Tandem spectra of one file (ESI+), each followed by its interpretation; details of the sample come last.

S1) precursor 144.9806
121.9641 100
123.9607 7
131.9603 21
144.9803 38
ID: Reads as inorganic or metal-containing ion. A better scan would help confirm this. It comes off at 12.9 min.

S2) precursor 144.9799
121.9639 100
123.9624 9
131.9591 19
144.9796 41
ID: Reads as inorganic or metal-containing ion. A better scan would help confirm this. It comes off at 12.9 min.

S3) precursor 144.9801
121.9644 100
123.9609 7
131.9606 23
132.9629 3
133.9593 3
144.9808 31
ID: Reads as inorganic or metal-containing ion. A better scan would help confirm this. It comes off at 13.0 min.

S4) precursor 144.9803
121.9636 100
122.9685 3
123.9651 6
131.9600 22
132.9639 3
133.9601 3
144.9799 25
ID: Reads as inorganic or metal-containing ion. It comes off at 13.0 min.

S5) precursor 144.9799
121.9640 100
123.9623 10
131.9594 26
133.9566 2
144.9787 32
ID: Reads as inorganic or metal-containing ion. It comes off at 13.0 min.

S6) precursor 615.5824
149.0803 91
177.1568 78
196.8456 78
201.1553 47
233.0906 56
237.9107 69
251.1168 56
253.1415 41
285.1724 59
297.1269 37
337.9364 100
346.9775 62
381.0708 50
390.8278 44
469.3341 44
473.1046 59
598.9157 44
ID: Best ion formula, uncertain: C38H76N2NaO2+. This ion alone may not settle the call. It comes off at 13.0 min.

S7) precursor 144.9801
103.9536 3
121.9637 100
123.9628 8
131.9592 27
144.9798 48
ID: Reads as inorganic or metal-containing ion. A better scan would help confirm this. It comes off at 13.0 min.

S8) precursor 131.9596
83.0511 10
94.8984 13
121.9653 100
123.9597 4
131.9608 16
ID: Reads as inorganic or metal-containing ion. A better scan would help confirm this. It comes off at 13.0 min.

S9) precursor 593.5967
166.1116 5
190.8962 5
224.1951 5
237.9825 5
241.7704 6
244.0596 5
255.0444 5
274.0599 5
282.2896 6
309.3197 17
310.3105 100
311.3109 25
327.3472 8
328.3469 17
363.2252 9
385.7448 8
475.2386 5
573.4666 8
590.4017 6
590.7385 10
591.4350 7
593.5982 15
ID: C38H77N2O2+; most likely C38H76N2O2 as [M+H]+. No structure assigned. It comes off at 13.0 min.
Annotated peaks: 310.3105 C20H40NO+ | 593.5982 precursor
Possible structures for C38H76N2O2 [M+H]+ (probability): CCCCCCCCCCCCCCCCCC(=O)NCCNC(=O)CCCCCCCCCCCCCCCCC 0.39 | CC(C)CCCCCCCCCCCCCCC(=O)NCCNC(=O)CCCCCCCCCCCCCCC(C)C 0.10 | CCCCCCCCCCCCCCCC(C)C(=O)NCCNC(=O)C(C)CCCCCCCCCCCCCCC 0.04 | something else 0.47

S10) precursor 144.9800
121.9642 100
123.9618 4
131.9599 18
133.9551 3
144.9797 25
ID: Reads as inorganic or metal-containing ion. A better scan would help confirm this. It comes off at 13.0 min.

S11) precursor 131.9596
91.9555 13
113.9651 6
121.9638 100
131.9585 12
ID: Reads as inorganic or metal-containing ion. A better scan would help confirm this. It comes off at 13.0 min.

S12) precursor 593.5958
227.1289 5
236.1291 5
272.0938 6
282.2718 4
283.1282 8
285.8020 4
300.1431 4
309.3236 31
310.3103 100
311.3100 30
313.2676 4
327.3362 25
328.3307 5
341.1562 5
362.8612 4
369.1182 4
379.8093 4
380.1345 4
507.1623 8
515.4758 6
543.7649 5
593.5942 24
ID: [M+H]+ of C38H76N2O2; a weak lead is CCCCCCCCCCCCCCCCCC(=O)NCCNC(=O)CCCCCCCCCCCCCCCCC or something close to it. A better scan would help confirm this. It comes off at 13.0 min.
Annotated peaks: 309.3236 C20H41N2+ | 310.3103 C20H40NO+ | 327.3362 C20H43N2O+ | 593.5942 precursor
Possible structures for C38H76N2O2 [M+H]+ (probability): CCCCCCCCCCCCCCCCCC(=O)NCCNC(=O)CCCCCCCCCCCCCCCCC 0.53 | CC(C)CCCCCCCCCCCCCCC(=O)NCCNC(=O)CCCCCCCCCCCCCCC(C)C 0.05 | something else 0.42

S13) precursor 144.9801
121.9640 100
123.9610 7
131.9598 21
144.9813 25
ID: Reads as inorganic or metal-containing ion. A better scan would help confirm this. It comes off at 13.0 min.

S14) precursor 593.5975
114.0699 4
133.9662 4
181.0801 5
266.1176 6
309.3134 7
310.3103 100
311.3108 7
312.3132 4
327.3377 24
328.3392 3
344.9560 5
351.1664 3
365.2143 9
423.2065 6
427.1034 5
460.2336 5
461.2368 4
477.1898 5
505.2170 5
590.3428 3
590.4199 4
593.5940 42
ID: [M+H]+ of C38H76N2O2; a weak lead is CCCCCCCCCCCCCCCCCC(=O)NCCNC(=O)CCCCCCCCCCCCCCCCC or something close to it. It comes off at 13.0 min.
Annotated peaks: 309.3134 C21H41O+ | 310.3103 C20H40NO+ | 327.3377 C20H43N2O+ | 593.5940 precursor
Possible structures for C38H76N2O2 [M+H]+ (probability): CCCCCCCCCCCCCCCCCC(=O)NCCNC(=O)CCCCCCCCCCCCCCCCC 0.59 | CC(C)CCCCCCCCCCCCCCC(=O)NCCNC(=O)CCCCCCCCCCCCCCC(C)C 0.07 | something else 0.34

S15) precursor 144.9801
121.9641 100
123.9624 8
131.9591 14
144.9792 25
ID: Reads as inorganic or metal-containing ion. A better scan would help confirm this. It comes off at 13.0 min.

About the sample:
Organism: Citrus sinensis
Acquired on: maXis 4G
Sample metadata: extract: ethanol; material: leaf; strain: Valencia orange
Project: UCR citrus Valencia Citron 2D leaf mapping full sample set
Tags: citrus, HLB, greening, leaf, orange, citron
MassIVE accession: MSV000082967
